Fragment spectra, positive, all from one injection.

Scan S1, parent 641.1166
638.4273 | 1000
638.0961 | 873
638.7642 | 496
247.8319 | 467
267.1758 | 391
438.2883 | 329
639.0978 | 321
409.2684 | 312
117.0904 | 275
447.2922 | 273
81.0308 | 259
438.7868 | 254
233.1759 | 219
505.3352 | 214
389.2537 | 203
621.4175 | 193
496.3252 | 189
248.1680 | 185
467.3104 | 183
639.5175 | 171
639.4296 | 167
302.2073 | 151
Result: Tentative composition C30H25O16+. This scan alone may not settle the call. Much of the strong signal is not assigned to this ion. Observed at 585 s.

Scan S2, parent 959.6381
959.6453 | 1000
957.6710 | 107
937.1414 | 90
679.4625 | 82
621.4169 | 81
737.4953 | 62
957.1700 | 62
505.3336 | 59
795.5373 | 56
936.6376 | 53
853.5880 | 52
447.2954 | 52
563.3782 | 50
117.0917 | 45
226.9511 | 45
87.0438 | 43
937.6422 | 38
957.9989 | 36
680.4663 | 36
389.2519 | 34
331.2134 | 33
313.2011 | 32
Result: By mass alone: 117.0917 C6H13O2+, 87.0438 C4H7O2+. No formula scored well. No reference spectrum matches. Observed at 588 s.

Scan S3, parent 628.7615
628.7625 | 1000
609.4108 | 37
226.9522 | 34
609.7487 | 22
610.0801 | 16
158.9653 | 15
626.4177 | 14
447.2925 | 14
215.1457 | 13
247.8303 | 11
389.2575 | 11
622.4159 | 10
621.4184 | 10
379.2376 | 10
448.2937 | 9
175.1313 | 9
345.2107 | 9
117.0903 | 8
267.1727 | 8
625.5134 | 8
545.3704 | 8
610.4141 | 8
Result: Reads as inorganic or metal-containing ion. This scan alone may not settle the call. Observed at 567 s.

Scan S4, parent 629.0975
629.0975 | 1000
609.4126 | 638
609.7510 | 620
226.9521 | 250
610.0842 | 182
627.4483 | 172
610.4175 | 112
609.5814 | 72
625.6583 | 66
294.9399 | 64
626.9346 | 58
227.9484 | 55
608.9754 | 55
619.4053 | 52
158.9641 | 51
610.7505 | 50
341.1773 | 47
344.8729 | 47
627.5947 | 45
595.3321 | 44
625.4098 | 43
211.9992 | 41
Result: Reads as inorganic or metal-containing ion. This scan alone may not settle the call. Observed at 564 s.

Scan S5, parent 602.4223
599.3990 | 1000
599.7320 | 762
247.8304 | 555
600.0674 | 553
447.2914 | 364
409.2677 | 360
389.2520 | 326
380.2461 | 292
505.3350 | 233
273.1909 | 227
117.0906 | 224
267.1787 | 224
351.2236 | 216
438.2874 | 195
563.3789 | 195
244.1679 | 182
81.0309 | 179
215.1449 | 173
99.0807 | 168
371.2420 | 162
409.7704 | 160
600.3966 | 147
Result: By mass alone: 99.0807 C6H11O+. No formula scored well. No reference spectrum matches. Observed at 562 s.

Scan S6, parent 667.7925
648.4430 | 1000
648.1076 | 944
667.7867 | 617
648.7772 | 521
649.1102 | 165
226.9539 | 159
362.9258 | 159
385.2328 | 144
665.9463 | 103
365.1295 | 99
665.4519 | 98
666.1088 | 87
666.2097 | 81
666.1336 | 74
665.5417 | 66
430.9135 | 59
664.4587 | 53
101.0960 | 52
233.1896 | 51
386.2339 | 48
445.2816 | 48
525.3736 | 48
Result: Reads as inorganic or metal-containing ion. This scan alone may not settle the call. Observed at 589 s.

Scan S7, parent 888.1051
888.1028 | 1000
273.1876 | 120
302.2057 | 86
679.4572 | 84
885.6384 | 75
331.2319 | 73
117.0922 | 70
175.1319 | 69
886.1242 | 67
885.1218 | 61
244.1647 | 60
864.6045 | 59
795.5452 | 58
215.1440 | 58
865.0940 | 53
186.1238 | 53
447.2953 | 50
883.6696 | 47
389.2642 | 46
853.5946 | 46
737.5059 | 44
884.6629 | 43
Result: No formula scored well. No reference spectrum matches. Observed at 563 s.

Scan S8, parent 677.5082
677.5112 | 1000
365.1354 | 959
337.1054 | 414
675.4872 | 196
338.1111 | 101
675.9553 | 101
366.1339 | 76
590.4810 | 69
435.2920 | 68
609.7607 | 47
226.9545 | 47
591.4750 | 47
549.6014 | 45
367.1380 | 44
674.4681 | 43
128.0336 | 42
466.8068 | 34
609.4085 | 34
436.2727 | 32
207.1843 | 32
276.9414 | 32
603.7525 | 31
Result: Tentative composition C37H70N2NaO7+. This scan alone may not settle the call. Observed at 562 s.

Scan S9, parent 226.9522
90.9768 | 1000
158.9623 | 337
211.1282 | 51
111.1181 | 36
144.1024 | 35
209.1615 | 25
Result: Probably not a sample metabolite as such: salt cluster ion, C3HO4F3Na3+. Observed at 568 s.

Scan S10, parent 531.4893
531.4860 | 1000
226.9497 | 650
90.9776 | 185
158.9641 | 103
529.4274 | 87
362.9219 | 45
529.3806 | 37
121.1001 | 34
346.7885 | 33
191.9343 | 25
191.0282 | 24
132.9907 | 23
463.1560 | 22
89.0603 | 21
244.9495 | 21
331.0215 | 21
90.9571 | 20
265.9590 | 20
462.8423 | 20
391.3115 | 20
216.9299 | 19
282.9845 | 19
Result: Tentative composition C32H64N2NaO2+. This ion alone may not settle the call. Observed at 581 s.

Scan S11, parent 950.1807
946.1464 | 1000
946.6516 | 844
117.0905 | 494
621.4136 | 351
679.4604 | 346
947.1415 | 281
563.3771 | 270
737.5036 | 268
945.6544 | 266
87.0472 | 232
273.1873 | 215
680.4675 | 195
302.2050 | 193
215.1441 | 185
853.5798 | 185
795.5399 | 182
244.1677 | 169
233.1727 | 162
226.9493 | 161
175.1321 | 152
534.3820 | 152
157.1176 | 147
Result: No formula scored well. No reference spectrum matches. Observed at 587 s.

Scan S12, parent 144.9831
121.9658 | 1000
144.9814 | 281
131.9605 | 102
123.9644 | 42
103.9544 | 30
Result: Reads as inorganic or metal-containing ion. Observed at 580 s.

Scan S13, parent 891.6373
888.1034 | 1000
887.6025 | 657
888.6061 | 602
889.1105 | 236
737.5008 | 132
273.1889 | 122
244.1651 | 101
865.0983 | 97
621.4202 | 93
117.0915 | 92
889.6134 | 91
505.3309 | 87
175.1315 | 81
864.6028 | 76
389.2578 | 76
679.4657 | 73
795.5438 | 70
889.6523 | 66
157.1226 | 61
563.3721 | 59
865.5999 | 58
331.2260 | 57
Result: By mass alone: 157.1226 C9H17O2+, 117.0915 C6H13O2+. No formula scored well. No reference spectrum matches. Observed at 563 s.

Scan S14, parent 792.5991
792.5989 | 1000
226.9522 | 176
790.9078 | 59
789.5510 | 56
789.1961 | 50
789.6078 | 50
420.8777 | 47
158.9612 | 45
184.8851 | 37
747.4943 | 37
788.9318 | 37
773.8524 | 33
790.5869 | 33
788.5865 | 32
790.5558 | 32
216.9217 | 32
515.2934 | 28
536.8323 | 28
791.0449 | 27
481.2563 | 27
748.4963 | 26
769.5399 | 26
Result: Tentative composition C44H83NNaO9+. This ion alone may not settle the call. Observed at 579 s.

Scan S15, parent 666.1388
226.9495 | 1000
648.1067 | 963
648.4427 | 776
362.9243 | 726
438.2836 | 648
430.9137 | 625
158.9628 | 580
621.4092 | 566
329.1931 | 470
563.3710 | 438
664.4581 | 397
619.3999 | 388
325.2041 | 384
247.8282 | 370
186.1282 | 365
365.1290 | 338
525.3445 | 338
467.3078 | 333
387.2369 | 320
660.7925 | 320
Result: Reads as inorganic or metal-containing ion. This scan alone may not settle the call. Observed at 594 s.

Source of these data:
Species: Homo sapiens
Acquired on: maXis
Material: feces
Dataset: Danone fermentation study
